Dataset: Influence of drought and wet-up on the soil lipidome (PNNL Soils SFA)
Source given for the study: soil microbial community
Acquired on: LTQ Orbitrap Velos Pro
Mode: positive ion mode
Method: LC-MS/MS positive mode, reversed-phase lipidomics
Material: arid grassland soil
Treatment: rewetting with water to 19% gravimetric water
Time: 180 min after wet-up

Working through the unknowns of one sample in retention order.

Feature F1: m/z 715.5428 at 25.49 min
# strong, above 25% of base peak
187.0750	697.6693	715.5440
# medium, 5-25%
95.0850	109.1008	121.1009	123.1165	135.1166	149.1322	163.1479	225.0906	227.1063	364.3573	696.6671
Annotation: Best ion formula, uncertain: C51H71O2+. (p = 0.58).
Peaks: m/z 95.0850 C7H11+ | m/z 109.1008 C8H13+ | m/z 121.1009 C9H13+ | m/z 123.1165 C9H15+ | m/z 135.1166 C10H15+ | m/z 149.1322 C11H17+ | m/z 163.1479 C12H19+ | m/z 187.0750 C12H11O2+ | m/z 225.0906 C15H13O2+ | m/z 227.1063 C15H15O2+ | m/z 715.5440 C51H71O2+ precursor

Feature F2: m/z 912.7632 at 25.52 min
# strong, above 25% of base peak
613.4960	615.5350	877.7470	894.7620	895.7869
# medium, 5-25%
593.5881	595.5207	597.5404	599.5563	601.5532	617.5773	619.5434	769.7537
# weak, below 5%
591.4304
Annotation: Ion formula C57H102NO7+; adduct and structure open. This scan alone may not settle the call.

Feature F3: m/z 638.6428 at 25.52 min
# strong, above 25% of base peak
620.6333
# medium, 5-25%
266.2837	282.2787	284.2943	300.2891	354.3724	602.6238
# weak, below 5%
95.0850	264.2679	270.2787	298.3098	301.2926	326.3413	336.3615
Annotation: Likely the lipid Cer 41:0;O2 (C41H83NO3, [M+H]+). (p = 0.80).
Peaks: m/z 266.2837 C18H36N+ | m/z 270.2787 C17H36NO+ | m/z 282.2787 C18H36NO+ | m/z 284.2943 C18H38NO+ | m/z 300.2891 C18H38NO2+ | m/z 354.3724 C23H48NO+ | m/z 602.6238 C41H80NO+ (loss of 2 H2O) | m/z 620.6333 C41H82NO2+ (loss of H2O)

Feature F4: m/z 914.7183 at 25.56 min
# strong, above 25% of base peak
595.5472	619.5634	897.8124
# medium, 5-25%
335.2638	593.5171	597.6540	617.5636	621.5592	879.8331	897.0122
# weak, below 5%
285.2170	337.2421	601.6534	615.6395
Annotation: Ion formula C59H96NO6+; adduct and structure open. This scan alone may not settle the call.

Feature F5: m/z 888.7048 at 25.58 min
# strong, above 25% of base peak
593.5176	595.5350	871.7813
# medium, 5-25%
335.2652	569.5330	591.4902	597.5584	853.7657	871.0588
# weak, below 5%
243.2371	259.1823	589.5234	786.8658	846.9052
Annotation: Best ion formula, uncertain: C57H94NO6+.

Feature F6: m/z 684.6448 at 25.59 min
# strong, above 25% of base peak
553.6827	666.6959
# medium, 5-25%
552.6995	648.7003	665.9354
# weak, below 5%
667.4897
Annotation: Likely inorganic or metal-containing ion. (p = 0.80)

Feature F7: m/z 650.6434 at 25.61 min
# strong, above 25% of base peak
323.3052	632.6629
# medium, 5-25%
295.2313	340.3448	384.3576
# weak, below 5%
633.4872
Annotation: Ion formula C42H84NO3+; adduct and structure open. This scan alone may not settle the call. Much of the strong signal is not assigned to this ion.

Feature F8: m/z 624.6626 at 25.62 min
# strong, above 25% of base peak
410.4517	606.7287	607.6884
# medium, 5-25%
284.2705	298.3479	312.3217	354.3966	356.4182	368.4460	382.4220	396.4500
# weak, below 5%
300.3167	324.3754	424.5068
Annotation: Best ion formula, uncertain: C41H86NO2+. This scan alone may not settle the call.

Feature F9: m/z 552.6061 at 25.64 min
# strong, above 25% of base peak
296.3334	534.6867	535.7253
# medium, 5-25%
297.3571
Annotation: Best ion formula, uncertain: C37H78NO+. This scan alone may not settle the call.

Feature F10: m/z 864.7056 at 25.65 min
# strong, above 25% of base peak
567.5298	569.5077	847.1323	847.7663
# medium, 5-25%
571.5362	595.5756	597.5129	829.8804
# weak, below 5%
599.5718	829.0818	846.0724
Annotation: Best ion formula, uncertain: C55H94NO6+. Much of the strong signal is not assigned to this ion.

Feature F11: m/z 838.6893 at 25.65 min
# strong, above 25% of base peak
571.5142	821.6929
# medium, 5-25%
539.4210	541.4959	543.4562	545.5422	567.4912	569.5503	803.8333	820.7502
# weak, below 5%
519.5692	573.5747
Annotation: Best ion formula, uncertain: C53H92NO6+.

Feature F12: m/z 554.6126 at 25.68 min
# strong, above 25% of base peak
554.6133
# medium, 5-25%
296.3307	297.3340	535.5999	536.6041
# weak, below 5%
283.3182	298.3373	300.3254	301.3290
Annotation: Best ion formula, uncertain: C37H78NO+. The selected precursor is its M+2 isotope peak.

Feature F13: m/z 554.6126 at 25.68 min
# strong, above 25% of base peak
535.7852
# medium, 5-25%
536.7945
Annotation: Best ion formula, uncertain: C37H78NO+. The selected precursor is its M+2 isotope peak.

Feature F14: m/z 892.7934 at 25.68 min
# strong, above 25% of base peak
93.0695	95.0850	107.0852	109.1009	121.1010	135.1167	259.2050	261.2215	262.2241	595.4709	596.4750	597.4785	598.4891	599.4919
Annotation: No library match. No formula scored well. Low-mass fragments fit 135.1167 C10H15+, 121.1010 C9H13+, 109.1009 C8H13+, 107.0852 C8H11+, 95.0850 C7H11+, 93.0695 C7H9+.

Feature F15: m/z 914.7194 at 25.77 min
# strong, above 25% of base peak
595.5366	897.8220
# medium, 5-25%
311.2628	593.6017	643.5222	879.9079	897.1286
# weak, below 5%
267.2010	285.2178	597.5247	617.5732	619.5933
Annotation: Best ion formula, uncertain: C59H96NO6+.

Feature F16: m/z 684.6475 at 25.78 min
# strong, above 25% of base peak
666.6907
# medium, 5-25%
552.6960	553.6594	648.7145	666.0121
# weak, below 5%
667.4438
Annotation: Likely inorganic or metal-containing ion. (p = 0.80)

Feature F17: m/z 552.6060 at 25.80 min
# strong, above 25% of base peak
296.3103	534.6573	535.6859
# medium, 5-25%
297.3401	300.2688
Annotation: Best ion formula, uncertain: C37H78NO+.

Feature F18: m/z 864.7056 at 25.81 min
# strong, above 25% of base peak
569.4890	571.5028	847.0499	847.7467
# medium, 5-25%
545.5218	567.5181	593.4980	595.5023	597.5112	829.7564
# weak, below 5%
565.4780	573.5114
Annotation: Best ion formula, uncertain: C55H94NO6+. Much of the strong signal is not assigned to this ion.

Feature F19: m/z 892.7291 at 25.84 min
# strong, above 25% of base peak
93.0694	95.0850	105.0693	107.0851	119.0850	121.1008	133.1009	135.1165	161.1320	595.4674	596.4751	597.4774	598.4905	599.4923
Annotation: Best ion formula, uncertain: C57H96NO6+. The selected precursor is its M+2 isotope peak. (p = 0.66)

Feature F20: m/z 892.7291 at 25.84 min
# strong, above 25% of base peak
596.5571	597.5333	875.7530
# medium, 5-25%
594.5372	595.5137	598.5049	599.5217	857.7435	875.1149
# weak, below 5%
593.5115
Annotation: Best ion formula, uncertain: C57H96NO6+. The selected precursor is its M+2 isotope peak. (p = 0.68)

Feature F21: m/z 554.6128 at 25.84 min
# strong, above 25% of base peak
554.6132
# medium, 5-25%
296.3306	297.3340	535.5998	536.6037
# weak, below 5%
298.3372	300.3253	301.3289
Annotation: Best ion formula, uncertain: C37H78NO+. The selected precursor is its M+2 isotope peak.

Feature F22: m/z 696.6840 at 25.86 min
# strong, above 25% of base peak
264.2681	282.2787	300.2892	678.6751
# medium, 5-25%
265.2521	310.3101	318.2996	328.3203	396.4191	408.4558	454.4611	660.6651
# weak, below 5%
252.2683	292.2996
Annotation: A weak lead: Cer 44:0;O3, C44H89NO4, [M+H]+. (p = 0.66).
Peaks: m/z 264.2681 C18H34N+ | m/z 265.2521 C18H33O+ | m/z 282.2787 C18H36NO+ | m/z 292.2996 C20H38N+ | m/z 300.2892 C18H38NO2+ | m/z 310.3101 C20H40NO+ | m/z 318.2996 C18H40NO3+ | m/z 328.3203 C20H42NO2+ | m/z 396.4191 C26H54NO+ | m/z 408.4558 C28H58N+ | m/z 454.4611 C29H60NO2+ | m/z 660.6651 C44H86NO2+ (loss of 2 H2O) | m/z 678.6751 C44H88NO3+ (loss of H2O)

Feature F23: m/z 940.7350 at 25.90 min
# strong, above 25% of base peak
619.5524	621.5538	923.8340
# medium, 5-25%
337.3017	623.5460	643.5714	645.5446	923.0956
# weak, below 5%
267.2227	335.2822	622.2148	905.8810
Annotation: Best ion formula, uncertain: C61H98NO6+.

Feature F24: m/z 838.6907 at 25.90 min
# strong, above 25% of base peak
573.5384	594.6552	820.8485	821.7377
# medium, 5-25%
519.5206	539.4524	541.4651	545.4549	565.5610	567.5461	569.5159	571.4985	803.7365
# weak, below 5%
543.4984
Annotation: Best ion formula, uncertain: C53H92NO6+.

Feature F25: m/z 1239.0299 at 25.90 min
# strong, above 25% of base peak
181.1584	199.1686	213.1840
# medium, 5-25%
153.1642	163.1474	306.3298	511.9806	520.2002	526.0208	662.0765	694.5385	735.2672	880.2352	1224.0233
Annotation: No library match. No formula scored well. Low-mass fragments fit 163.1474 C12H19+, 153.1642 C11H21+.

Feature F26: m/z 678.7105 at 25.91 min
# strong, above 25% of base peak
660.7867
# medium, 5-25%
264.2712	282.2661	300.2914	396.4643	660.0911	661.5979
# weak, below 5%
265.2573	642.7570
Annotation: Best ion formula, uncertain: C45H92NO2+. This scan alone may not settle the call.

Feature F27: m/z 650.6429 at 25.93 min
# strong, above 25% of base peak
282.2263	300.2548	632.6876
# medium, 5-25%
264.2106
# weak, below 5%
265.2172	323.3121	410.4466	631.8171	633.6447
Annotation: Ion formula C42H84NO3+; adduct and structure open. This scan alone may not settle the call.

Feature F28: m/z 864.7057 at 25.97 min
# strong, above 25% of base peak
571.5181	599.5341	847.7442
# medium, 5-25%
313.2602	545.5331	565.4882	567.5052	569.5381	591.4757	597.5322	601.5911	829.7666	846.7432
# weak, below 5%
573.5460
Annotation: Best ion formula, uncertain: C55H94NO6+.

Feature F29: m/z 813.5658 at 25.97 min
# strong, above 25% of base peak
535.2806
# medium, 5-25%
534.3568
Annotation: Likely formula C53H72N4O3 ([M+H]+, ion C53H73N4O3+). This scan alone may not settle the call. (p = 0.77).
Structure candidates for C53H72N4O3 [M+H]+, most likely first: C=CC1=C(C)C2=NC1=CC1=NC(=CC3=C(C)C4=C(O)CC(=C5NC(=C2)C(C)C5CCC(=O)OCC=C(C)CCCC(C)CCCC(C)CCCC(C)C)C4=N3)C(CC)=C1C (33%) | not listed (67%)
Peaks: m/z 535.2806 C34H37N3O3+•
